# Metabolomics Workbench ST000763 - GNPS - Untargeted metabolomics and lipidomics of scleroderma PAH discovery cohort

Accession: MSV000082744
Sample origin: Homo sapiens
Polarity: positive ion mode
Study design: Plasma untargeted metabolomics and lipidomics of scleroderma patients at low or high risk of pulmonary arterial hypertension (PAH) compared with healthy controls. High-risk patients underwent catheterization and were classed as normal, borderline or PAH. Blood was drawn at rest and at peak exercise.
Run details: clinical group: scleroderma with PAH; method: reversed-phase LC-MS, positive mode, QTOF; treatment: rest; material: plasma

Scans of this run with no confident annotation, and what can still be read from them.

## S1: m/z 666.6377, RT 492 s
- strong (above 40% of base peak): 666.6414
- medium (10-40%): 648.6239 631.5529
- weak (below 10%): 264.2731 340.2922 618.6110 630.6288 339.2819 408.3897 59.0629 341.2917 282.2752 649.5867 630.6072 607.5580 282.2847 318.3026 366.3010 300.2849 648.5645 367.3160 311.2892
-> Ion formula probably C42H84NO4+. The call may need more than this one scan.

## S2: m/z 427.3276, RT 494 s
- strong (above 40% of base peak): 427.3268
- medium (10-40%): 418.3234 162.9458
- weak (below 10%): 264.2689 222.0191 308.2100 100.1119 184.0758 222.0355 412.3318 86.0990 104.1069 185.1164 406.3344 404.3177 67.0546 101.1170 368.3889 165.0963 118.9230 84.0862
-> Low-mass fragments fit 104.1069 C5H14NO+, 100.1119 C6H14N+, 67.0546 C5H7+. No confident formula. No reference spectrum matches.

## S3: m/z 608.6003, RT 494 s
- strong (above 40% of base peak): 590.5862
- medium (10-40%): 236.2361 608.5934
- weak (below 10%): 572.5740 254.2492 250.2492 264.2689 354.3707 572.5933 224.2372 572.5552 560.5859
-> Tentatively the lipid Cer 39:1;O2 (C39H77NO3, [M+H]+). Confidence 0.62.

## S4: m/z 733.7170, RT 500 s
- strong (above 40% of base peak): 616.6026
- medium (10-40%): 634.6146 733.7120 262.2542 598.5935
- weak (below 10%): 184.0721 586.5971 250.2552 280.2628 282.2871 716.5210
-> Formula candidates: C47H93N2O3+ (score 0.75, explains 61%). The first would be C47H92N2O3 as [M+H]+. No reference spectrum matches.

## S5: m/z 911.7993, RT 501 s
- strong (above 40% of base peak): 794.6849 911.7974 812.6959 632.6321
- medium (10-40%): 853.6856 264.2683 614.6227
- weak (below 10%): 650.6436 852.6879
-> Tentatively the lipid HexCer 48:2;O2 (C54H103NO8, [M+NH4]+). Confidence 0.56.

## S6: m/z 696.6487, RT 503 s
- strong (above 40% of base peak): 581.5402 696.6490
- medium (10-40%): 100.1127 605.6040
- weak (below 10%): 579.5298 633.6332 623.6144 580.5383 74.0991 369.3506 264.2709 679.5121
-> Ion formula probably C43H86NO5+. Class: Glycerolipids. Confidence 0.77.

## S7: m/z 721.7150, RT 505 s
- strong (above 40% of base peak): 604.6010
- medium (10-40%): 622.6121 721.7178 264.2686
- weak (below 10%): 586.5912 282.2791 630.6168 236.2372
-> Formula candidates: C46H93N2O3+ (score 0.32, explains 81%). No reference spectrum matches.

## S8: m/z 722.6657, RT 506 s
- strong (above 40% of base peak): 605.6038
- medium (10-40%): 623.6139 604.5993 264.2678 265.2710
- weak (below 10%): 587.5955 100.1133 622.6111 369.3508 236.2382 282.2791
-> Ion formula probably C45H88NO5+. Confidence 0.57.

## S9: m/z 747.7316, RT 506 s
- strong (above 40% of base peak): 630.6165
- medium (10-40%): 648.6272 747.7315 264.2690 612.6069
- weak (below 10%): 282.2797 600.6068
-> Tentatively the lipid Cer 48:3;O2 (C48H91NO3, [M+NH4]+). Confidence 0.64.

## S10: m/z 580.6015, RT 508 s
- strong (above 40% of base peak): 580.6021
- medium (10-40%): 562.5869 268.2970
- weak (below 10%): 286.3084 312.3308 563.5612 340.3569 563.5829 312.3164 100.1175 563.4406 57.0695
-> Ion formula C38H78NO2+; adduct and structure open. A better scan would help confirm this.

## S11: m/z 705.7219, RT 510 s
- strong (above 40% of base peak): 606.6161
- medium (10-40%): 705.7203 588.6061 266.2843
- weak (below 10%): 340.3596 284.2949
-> Formula candidates: C46H93N2O2+ (score 0.52, explains 100%). The first would be C46H92N2O2 as [M+H]+. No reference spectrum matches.

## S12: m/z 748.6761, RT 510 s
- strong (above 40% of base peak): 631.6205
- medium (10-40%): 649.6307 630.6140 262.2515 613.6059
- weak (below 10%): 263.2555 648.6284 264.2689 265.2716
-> Ion formula probably C47H90NO5+. Confidence 0.65.

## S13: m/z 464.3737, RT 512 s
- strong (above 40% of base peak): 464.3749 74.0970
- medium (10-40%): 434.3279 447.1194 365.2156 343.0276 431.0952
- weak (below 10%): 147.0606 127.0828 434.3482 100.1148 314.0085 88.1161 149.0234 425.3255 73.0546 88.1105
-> Ion formula probably C28H50NO4+. A better scan would help confirm this. Confidence 0.82.

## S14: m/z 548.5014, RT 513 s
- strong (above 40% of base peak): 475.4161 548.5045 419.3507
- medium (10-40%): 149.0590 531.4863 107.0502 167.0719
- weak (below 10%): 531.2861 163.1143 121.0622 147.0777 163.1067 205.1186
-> [M+NH4]+ of C35H62O3; probably Irganox 1076, CCCCCCCCCCCCCCCCCCOC(=O)CCc1cc(C(C)(C)C)c(O)c(C(C)(C)C)c1 or a near isomer. Class: Fatty Acyls. Confidence 0.87.
Structure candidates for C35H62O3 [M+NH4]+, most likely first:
  Irganox 1076, CCCCCCCCCCCCCCCCCCOC(=O)CCc1cc(C(C)(C)C)c(O)c(C(C)(C)C)c1 0.39
  octadecyl 3-(2,3-ditert-butyl-4-hydroxyphenyl)propanoate, CCCCCCCCCCCCCCCCCCOC(=O)CCc1ccc(O)c(C(C)(C)C)c1C(C)(C)C 0.03
  other 0.58

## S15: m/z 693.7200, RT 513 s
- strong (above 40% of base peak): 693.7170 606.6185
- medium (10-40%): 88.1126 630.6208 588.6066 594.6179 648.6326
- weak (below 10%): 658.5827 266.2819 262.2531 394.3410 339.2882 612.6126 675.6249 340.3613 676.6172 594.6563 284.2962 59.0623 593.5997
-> Likely inorganic or metal-containing ion. A better scan would help confirm this. Confidence 0.78.

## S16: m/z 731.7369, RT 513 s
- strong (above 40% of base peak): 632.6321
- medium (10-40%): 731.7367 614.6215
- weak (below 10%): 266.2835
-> Formula candidates: C48H95N2O2+ (score 0.50, explains 100%). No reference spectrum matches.

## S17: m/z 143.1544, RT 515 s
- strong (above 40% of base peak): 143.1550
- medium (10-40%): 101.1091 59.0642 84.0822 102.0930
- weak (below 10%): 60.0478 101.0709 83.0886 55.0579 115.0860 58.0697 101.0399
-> Precursor loses C3H9N to 84.0822. Ion formula probably C8H19N2+. A better scan would help confirm this.

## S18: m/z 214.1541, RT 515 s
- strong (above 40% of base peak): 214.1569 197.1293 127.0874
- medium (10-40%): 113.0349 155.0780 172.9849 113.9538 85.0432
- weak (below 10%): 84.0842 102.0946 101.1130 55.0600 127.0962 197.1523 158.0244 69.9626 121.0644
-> Precursor loses NH3 to 197.1293. Likely formula C10H19N3O2 ([M+H]+, ion C10H20N3O2+). A better scan would help confirm this. Confidence 0.74.

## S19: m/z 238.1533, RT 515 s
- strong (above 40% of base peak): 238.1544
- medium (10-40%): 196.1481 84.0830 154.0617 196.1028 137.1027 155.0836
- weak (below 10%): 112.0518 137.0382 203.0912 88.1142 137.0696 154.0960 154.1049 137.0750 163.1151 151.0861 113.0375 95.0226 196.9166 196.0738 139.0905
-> Ion formula probably C12H20N3O2+. Another ion of the same compound would help confirm this.

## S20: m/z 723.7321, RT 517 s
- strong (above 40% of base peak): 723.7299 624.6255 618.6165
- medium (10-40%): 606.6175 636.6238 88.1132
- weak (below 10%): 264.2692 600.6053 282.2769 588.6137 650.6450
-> Low-mass fragments fit 88.1132 C5H14N+. Formula candidates: C46H95N2O3+ (score 0.13, explains 45%). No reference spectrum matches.

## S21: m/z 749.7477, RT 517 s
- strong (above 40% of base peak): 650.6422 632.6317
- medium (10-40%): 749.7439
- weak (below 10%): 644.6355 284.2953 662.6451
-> Probably Cer 48:2;O2, C48H93NO3, as [M+NH4]+. A better scan would help confirm this. Confidence 0.75.

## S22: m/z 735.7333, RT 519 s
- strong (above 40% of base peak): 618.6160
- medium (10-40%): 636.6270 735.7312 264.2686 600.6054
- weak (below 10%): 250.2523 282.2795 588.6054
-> Tentatively the lipid Cer 47:2;O2 (C47H91NO3, [M+NH4]+). Confidence 0.69.
